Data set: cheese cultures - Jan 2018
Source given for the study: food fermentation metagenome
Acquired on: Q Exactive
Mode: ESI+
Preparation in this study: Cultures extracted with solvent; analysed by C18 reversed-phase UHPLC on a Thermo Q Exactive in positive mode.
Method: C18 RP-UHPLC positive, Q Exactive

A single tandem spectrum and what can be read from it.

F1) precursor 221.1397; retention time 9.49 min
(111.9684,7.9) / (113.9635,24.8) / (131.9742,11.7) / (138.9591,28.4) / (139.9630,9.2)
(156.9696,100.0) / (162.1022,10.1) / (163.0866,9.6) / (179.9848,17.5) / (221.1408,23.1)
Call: Likely inorganic or metal-containing ion. This scan alone may not settle the call.
